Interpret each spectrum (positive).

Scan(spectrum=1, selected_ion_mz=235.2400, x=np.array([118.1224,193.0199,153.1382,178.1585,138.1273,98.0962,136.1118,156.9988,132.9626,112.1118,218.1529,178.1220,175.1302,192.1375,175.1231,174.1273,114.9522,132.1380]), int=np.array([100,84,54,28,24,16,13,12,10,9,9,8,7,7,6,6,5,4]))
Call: The ion at 118.1224 would be the monomer if this is a proton-bound dimer. No formula scored well. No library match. Elutes at 80.2 min.

Scan(spectrum=2, charge="1+", selected_ion_mz=469.3266, x=np.array([469.3264,329.1705,212.2363,296.3307,95.0850,111.0798,157.0853,450.4994,240.2688,109.1009,97.1012,101.0590,111.0444,139.0742,171.0047,406.7917,268.2956,149.1339]), int=np.array([100,15,7,6,4,3,2,2,2,2,2,2,2,2,2,2,2,2]), label=["C28H46NaO4+ precursor","C18H26NaO4+ loss of C10H20","","","C7H11+","C7H11O+","C8H13O3+","","","C8H13+","C7H13+","C5H9O2+","C6H7O2+","C8H11O2+","","","",""])
Call: Tentative composition C28H46NaO4+. Class: Benzene and substituted derivatives. Confidence 0.68. Elutes at 81.3 min.

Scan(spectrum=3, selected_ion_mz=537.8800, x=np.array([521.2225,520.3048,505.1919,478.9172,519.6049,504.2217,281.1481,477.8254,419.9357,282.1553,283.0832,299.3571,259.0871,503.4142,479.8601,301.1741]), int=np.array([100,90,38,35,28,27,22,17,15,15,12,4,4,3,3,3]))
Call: Reads as inorganic or metal-containing ion. A better scan would help confirm this. Confidence 0.77. Elutes at 79.8 min.

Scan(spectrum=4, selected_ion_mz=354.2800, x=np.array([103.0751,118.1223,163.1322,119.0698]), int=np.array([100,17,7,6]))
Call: Fragments with one fitting formula: 119.0698 C5H11O3+, 118.1223 C6H16NO+. No formula scored well. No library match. Elutes at 81.7 min.

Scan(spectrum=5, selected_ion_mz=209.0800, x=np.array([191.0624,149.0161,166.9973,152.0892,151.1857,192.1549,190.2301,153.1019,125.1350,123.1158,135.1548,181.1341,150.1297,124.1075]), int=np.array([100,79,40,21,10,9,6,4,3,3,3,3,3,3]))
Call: Tentative composition C11H13O4+. A better scan would help confirm this. Some main peaks are unassigned, so the spectrum may be mixed. Elutes at 80.9 min.

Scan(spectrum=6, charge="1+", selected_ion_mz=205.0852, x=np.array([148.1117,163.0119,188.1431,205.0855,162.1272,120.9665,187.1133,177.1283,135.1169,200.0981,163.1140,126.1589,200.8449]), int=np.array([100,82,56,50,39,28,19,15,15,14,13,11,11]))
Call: No formula scored well. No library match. Elutes at 80.4 min.

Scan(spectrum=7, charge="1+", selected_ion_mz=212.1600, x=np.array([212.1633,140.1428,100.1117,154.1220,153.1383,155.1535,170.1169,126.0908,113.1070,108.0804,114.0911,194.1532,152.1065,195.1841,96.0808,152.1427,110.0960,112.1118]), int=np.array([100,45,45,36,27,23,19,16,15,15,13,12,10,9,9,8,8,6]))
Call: Fragments with one fitting formula: 100.1117 C6H14N+. No formula scored well. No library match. Elutes at 81.1 min.

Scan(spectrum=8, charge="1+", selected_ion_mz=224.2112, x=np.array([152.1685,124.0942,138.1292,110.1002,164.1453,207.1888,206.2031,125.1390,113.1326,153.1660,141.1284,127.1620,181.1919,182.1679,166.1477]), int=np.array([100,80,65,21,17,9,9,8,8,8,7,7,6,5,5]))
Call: Composition C13H26N3+; not identified further. A better scan would help confirm this. Some main peaks are unassigned, so the spectrum may be mixed. Elutes at 79.7 min.

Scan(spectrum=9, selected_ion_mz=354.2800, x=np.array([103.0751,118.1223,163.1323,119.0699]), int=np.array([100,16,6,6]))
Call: Fragments with one fitting formula: 119.0699 C5H11O3+, 118.1223 C6H16NO+. No formula scored well. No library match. Elutes at 80.6 min.

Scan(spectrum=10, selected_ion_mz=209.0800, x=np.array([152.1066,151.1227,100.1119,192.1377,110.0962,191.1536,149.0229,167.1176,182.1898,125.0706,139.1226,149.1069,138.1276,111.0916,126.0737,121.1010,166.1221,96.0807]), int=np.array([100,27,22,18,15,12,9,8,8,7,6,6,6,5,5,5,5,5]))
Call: Tentative composition C11H13O4+. A better scan would help confirm this. Elutes at 79.8 min.

Scan(spectrum=11, charge="1+", selected_ion_mz=790.5554, x=np.array([184.0726,185.0763,534.5956,121.0277,772.8657,186.0768,605.5461,124.9992,296.3287,441.2295]), int=np.array([100,22,18,9,6,6,4,4,4,3]), label=["C5H15NO4P+","","C37H76N+","C7H5O2+","","","C39H73O4+ loss of C3H8NO6P","","",""])
Call: Ion C42H81NO10P+, likely [M+H]+ of C42H80NO10P; structure open. Class: Glycerophospholipids. Confidence 0.89. Elutes at 81.1 min.

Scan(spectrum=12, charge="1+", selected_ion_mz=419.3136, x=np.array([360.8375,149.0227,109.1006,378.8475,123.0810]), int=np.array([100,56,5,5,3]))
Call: Ion C26H43O4+, likely [M+H]+ of C26H42O4; structure open. Some main peaks are unassigned, so the spectrum may be mixed. Elutes at 80.7 min.

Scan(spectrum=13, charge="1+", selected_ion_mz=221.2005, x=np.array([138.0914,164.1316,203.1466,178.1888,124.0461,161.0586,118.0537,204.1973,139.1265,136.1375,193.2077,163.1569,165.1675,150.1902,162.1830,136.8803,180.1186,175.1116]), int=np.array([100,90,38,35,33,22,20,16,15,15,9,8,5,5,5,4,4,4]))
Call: Tentative composition C14H25N2+. Some main peaks are unassigned, so the spectrum may be mixed. Elutes at 81.3 min.

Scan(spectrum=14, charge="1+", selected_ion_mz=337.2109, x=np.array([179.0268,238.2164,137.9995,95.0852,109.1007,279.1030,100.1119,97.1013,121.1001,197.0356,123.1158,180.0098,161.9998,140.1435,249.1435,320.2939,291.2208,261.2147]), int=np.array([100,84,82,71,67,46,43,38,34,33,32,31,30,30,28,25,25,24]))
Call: Fragments with one fitting formula: 140.1435 C9H18N+, 123.1158 C9H15+, 121.1001 C9H13+, 109.1007 C8H13+, 100.1119 C6H14N+, 97.1013 C7H13+, 95.0852 C7H11+. No formula scored well. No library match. Elutes at 81.7 min.

Scan(spectrum=15, selected_ion_mz=294.2900, x=np.array([294.2899,140.1428,195.1846,182.1895,237.2311,180.1740,197.2001,138.1272,155.1536,124.1118]), int=np.array([100,75,52,32,21,19,4,2,2,2]), label=["C18H36N3+ precursor","C9H18N+ loss of C9H18N2","C12H23N2+ loss of C6H13N","C12H24N+ loss of C6H12N2","C15H29N2+ loss of C3H7N","C12H22N+ loss of C6H14N2","C12H25N2+ loss of C6H11N","","",""])
Call: Ion C18H36N3+, likely [M+H]+ of C18H35N3; structure open. Confidence 0.87. Elutes at 80.9 min.

Scan(spectrum=16, charge="1+", selected_ion_mz=224.2113, x=np.array([164.1429,167.1536,182.1532,125.1070,164.1059,152.1425,124.1116,138.1274,98.0963,207.1849,181.1693,100.1118,153.1382,112.1117,110.0961,127.1225,165.1377,141.1384]), int=np.array([100,54,37,24,13,12,12,12,11,11,11,10,10,8,8,7,7,6]), label=["C11H18N+ loss of C2H8N2","C10H19N2+ loss of C3H7N","","C7H13N2+ loss of C6H13N","","C10H18N+ loss of C3H8N2","C8H14N+ loss of C5H12N2","C9H16N+ loss of C4H10N2","C6H12N+ loss of C7H14N2","C13H23N2+ loss of NH3","C11H21N2+ loss of C2H5N","C6H14N+ loss of C7H12N2","C9H17N2+ loss of C4H9N","C7H14N+ loss of C6H12N2","C7H12N+ loss of C6H14N2","C7H15N2+ loss of C6H11N","C10H17N2+ loss of C3H9N","C8H17N2+ loss of C5H9N"])
Call: Ion C13H26N3+, likely [M+H]+ of C13H25N3; structure open. Confidence 0.87. Elutes at 80.7 min.
Candidates for C13H25N3 [M+H]+, with the chance of each: CC(C)C1N2CC3(C)CN1CC(C)(C2)C3N (0.11); other (0.89)

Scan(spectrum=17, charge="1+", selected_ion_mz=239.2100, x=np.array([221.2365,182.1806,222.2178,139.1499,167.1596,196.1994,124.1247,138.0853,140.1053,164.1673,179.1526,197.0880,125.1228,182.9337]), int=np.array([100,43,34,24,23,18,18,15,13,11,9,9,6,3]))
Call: Composition C14H27N2O+; not identified further. A better scan would help confirm this. Some main peaks are unassigned, so the spectrum may be mixed. Elutes at 80.4 min.

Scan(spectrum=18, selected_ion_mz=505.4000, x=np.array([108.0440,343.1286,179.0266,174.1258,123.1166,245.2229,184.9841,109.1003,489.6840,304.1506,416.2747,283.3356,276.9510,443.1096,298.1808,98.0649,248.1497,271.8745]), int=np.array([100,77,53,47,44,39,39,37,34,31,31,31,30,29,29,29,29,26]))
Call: Fragments with one fitting formula: 123.1166 C9H15+, 109.1003 C8H13+. No formula scored well. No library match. Elutes at 80.8 min.

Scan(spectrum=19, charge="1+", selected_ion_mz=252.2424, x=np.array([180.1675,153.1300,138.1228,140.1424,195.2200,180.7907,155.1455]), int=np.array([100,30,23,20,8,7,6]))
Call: Composition C15H30N3+; not identified further. A better scan would help confirm this. Some main peaks are unassigned, so the spectrum may be mixed. Elutes at 80.9 min.

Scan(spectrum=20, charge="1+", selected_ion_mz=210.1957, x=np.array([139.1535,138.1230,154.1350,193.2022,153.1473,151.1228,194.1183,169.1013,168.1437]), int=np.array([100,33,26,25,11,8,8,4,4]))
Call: Composition C12H24N3+; not identified further. A better scan would help confirm this. Some main peaks are unassigned, so the spectrum may be mixed. Elutes at 80.0 min.

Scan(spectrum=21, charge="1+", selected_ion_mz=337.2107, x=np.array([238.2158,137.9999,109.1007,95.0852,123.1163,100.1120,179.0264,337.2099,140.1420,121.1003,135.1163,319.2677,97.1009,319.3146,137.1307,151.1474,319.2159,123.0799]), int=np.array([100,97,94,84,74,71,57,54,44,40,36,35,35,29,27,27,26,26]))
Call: Fragments with one fitting formula: 151.1474 C11H19+, 135.1163 C10H15+, 123.1163 C9H15+, 121.1003 C9H13+, 109.1007 C8H13+, 100.1120 C6H14N+, 97.1009 C7H13+, 95.0852 C7H11+. No formula scored well. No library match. Elutes at 80.6 min.

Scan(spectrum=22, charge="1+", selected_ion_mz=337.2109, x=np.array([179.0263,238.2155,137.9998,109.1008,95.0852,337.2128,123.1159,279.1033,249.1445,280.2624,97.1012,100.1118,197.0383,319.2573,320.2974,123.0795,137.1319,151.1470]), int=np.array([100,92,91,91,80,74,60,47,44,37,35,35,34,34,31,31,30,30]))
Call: Fragments with one fitting formula: 151.1470 C11H19+, 137.1319 C10H17+, 123.1159 C9H15+, 109.1008 C8H13+, 100.1118 C6H14N+, 97.1012 C7H13+, 95.0852 C7H11+. No formula scored well. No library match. Elutes at 79.6 min.

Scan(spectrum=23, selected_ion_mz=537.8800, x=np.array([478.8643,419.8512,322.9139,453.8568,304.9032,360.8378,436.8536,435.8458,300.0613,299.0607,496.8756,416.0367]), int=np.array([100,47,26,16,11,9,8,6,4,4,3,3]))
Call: Reads as inorganic or metal-containing ion. Confidence 0.80. Elutes at 80.8 min.

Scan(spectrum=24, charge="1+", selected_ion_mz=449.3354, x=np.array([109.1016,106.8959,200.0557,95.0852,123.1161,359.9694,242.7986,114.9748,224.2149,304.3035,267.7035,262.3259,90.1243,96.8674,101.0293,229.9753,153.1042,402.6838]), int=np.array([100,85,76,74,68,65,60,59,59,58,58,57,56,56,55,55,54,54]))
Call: Tentative composition C26H45N2O4+. Elutes at 80.7 min.

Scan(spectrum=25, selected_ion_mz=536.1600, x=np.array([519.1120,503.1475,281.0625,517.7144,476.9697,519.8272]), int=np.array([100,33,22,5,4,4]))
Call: Reads as siloxane background ion. A better scan would help confirm this. Confidence 0.93. Elutes at 79.7 min.

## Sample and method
Species: Homo sapiens
Mass spectrometer: LTQ Orbitrap Velos
Method: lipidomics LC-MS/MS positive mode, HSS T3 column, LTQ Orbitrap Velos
Material: primary human airway epithelial cells
Treatment: icMERS-CoV infection
Time: 24 h
Project: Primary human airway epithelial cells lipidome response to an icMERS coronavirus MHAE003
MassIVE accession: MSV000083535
